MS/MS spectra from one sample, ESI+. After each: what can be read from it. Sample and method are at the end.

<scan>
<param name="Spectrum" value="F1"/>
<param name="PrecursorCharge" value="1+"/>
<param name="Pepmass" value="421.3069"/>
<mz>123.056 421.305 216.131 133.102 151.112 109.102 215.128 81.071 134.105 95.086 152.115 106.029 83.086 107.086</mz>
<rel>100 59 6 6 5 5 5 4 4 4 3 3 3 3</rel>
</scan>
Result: Fragments with one fitting formula: 151.112 C10H15O+, 133.102 C10H13+, 123.056 C6H7N2O+, 109.102 C8H13+. Candidate ion formulas, none certain: C24H41N2O4+ (87% of fragment height). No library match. Eluted at 420 s.

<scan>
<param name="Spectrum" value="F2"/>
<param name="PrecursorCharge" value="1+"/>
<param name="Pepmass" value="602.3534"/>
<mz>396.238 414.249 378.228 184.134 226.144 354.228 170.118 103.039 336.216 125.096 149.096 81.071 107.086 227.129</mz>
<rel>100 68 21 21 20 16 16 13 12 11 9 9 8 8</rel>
<annotation>"C21H34NO6+" "C21H36NO7+" "C21H32NO5+" "C10H18NO2+" "C12H20NO3+" "C19H32NO5+" "C9H16NO2+" "C4H7O3+" "C19H30NO4+" "C8H13O+" "C10H13O+" "C6H9+" "C8H11+" "C12H19O4+"</annotation>
</scan>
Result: Best ion formula, uncertain: C30H52NO11+. Estimated probability 0.65. Eluted at 420 s.

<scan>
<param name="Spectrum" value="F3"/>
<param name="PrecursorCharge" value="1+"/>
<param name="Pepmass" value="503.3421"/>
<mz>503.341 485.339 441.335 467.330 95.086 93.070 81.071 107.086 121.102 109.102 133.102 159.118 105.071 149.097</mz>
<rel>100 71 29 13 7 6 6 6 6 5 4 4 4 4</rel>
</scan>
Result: Fragments with one fitting formula: 159.118 C12H15+, 149.097 C10H13O+, 133.102 C10H13+, 121.102 C9H13+, 109.102 C8H13+, 107.086 C8H11+, 105.071 C8H9+, 95.086 C7H11+, 93.070 C7H9+, 81.071 C6H9+. No formula scored well. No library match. Eluted at 421 s.

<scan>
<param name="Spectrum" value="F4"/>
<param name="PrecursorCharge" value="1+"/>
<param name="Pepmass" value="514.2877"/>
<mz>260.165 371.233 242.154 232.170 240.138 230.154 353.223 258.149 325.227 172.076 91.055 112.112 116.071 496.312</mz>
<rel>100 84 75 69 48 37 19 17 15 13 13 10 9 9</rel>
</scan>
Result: Fragments with one fitting formula: 116.071 C5H10NO2+, 112.112 C7H14N+, 91.055 C7H7+. No formula scored well. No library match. Eluted at 422 s.

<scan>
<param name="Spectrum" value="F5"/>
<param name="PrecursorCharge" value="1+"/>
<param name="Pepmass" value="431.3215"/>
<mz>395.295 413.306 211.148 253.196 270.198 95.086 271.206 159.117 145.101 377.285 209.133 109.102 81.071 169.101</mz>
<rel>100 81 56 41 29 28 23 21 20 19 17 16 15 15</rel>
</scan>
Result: Fragments with one fitting formula: 169.101 C13H13+, 159.117 C12H15+, 145.101 C11H13+, 109.102 C8H13+, 95.086 C7H11+, 81.071 C6H9+. No formula scored well. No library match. Eluted at 423 s.

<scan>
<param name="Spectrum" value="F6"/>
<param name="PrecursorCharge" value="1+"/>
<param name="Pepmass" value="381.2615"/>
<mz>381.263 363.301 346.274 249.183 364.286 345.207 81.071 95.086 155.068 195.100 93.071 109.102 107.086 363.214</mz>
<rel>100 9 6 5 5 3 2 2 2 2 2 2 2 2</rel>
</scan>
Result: Fragments with one fitting formula: 109.102 C8H13+, 107.086 C8H11+, 95.086 C7H11+, 93.071 C7H9+, 81.071 C6H9+. No formula scored well. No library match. Eluted at 423 s.

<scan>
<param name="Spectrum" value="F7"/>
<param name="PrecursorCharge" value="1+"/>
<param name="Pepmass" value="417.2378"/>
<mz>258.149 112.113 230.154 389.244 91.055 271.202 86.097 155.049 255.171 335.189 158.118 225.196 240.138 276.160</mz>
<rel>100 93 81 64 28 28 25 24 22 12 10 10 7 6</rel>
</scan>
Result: Precursor loses CO to 389.244. Candidate ion formulas, none certain: C23H33N2O5+ (98% of fragment height). Top candidate: [M+H]+ of C23H32N2O5. Assuming C23H33N2O5+: peaks explained: 389.244 C22H33N2O4+, 276.160 C16H22NO3+, 271.202 C14H27N2O3+, 258.149 C16H20NO2+, 255.171 C13H23N2O3+, 240.138 C16H18NO+, 230.154 C15H20NO+, 225.196 C13H25N2O+, 158.118 C8H16NO2+, 155.049 C11H7O+, 112.113 C7H14N+, 91.055 C7H7+, 86.097 C5H12N+. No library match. Eluted at 424 s.

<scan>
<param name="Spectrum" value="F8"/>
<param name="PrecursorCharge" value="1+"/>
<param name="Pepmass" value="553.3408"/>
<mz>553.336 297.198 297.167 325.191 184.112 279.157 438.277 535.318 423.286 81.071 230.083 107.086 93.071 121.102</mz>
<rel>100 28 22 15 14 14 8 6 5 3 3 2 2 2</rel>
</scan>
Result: Fragments with one fitting formula: 121.102 C9H13+, 107.086 C8H11+, 93.071 C7H9+, 81.071 C6H9+. No formula scored well. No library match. Eluted at 426 s.

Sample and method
Organism or sample type: Mus musculus
Instrument: Q Exactive
Preparation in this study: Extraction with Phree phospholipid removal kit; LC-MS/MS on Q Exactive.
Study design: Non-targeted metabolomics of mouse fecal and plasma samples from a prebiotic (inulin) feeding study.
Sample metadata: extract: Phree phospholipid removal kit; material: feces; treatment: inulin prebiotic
Project: Plasma and Fecal Samples
